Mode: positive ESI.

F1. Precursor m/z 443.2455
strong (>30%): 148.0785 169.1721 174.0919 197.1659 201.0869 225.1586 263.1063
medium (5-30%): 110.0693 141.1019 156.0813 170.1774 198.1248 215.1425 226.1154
Low-mass fragments fit 141.1019 C7H13N2O+. Retention 164 s.

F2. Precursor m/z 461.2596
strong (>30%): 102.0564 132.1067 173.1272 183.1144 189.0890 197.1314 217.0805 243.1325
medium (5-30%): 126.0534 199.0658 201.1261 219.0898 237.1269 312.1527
Best ion formula, uncertain: C20H37N4O8+. Retention 164 s.
Peaks:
  126.0534 = C4H6N4O+•
  173.1272 = C8H17N2O2+
  189.0890 = C10H11N3O+•
  197.1314 = C15H17+
  237.1269 = C17H17O+
  243.1325 = C11H19N2O4+

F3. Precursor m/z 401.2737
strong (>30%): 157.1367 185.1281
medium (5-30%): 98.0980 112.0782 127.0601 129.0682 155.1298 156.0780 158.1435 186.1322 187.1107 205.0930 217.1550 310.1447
Best ion formula, uncertain: C19H37N4O5+. Some main peaks are unassigned, so the spectrum may be mixed. Retention 173 s.

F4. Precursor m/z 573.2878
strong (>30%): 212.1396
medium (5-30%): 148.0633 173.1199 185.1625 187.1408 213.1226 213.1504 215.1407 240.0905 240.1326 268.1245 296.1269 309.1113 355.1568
No annotation. Retention 173 s.

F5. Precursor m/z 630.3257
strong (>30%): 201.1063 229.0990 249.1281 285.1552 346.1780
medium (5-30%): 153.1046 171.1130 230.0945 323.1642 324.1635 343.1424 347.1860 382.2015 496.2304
Low-mass fragments fit 171.1130 C8H15N2O2+. Retention 180 s.

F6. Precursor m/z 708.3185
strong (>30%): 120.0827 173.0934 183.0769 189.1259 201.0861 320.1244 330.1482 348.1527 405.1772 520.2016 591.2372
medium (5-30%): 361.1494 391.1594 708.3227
No annotation. Retention 181 s.

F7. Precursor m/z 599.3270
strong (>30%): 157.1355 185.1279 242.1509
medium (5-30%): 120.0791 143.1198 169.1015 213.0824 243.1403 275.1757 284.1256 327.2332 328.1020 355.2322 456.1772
Low-mass fragments fit 169.1015 C13H13+. Retention 182 s.

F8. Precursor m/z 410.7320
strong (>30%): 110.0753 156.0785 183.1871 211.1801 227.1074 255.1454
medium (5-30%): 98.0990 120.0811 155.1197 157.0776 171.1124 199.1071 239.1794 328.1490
Low-mass fragments fit 171.1124 C8H15N2O2+, 120.0811 C8H10N+. Retention 184 s.

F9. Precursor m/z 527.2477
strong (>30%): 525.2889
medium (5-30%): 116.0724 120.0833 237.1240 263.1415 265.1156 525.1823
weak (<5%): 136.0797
Best ion formula, uncertain: C27H35N4O7+. Some main peaks are unassigned, so the spectrum may be mixed. Retention 187 s.

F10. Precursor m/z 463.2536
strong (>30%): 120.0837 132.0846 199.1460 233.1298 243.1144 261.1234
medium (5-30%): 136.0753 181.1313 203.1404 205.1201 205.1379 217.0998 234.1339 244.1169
Low-mass fragments fit 136.0753 C8H10NO+. Possible markers: 136.0753 (tyrosine immonium). Retention 196 s.

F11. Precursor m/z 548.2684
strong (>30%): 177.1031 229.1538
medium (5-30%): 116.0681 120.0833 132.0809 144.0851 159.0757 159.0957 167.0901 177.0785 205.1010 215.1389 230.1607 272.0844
Low-mass fragments fit 159.0757 C6H11N2O3+, 132.0809 C9H10N+. Retention 200 s.

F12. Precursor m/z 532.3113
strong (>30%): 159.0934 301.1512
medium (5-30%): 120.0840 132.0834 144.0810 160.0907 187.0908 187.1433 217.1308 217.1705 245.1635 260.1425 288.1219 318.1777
Best ion formula, uncertain: C27H42N5O6+. Retention 222 s.
Peaks:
  144.0810 = C10H10N+
  187.1433 = C9H19N2O2+
  217.1705 = C14H21N2+
  245.1635 = C15H21N2O+
  260.1425 = C19H18N+
  288.1219 = C16H18NO4+
Structure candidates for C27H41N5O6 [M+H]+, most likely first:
  0.07 COC(=O)C(CCCCN)NC(=O)C(CC(C)C)NC(=O)C(Cc1c[nH]c2ccccc12)NC(C)C(=O)O
  0.04 CCC(C)C(NC(=O)C(N)C(C)O)C(=O)NC(Cc1c[nH]c2ccccc12)C(=O)NC(CC(C)C)C(=O)O (in silico)
  0.89 not listed

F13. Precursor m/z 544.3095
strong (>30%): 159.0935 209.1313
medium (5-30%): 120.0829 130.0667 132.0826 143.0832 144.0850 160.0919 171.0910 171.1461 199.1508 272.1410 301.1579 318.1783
Best ion formula, uncertain: C27H46NO10+. Another ion of the same compound would help confirm this. Some main peaks are unassigned, so the spectrum may be mixed. Retention 232 s.

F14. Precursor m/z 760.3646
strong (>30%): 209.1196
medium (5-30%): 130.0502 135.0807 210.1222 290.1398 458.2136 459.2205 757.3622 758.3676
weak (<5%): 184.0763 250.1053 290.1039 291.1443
Low-mass fragments fit 135.0807 C9H11O+, 130.0502 C5H8NO3+. Retention 311 s.

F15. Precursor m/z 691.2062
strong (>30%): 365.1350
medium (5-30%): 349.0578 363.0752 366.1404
Tentative formulas, best first: C30H35N4O15+ (97% of fragment height). Retention 371 s.

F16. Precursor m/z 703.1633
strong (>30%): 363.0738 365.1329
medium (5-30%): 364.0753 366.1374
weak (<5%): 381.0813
Tentative formulas, best first: C28H35N2O17S+ (97% of fragment height). If C28H35N2O17S+: main product ions: 365.1329 C17H21N2O7+, 363.0738 C14H19O9S+. Retention 373 s.

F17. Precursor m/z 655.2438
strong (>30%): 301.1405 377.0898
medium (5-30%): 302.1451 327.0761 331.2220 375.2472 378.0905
Tentative formulas, best first: C28H39N4O14+ (85% of fragment height). Retention 388 s.

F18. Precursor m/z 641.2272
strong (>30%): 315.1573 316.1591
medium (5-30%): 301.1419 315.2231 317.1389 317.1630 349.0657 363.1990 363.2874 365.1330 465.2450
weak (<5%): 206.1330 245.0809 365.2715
Tentative formulas, best first: C27H37N4O14+ (89% of fragment height). Retention 398 s.

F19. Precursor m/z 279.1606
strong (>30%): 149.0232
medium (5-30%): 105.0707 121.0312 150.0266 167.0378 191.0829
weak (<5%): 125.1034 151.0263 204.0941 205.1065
Tentative formulas, best first: C13H27O4S+ (36% of fragment height). Retention 469 s.

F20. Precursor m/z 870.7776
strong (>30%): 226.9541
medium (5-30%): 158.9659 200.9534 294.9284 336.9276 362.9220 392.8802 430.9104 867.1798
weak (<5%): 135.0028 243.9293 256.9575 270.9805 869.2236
Reads as salt cluster ion (C9H16O25P2Na9K2+). Retention 629 s.

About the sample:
Source given for the study: animalia
MS platform: maXis
Preparation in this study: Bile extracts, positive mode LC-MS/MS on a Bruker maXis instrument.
Material: bile
Method: positive mode LC-MS/MS, maXis
Title: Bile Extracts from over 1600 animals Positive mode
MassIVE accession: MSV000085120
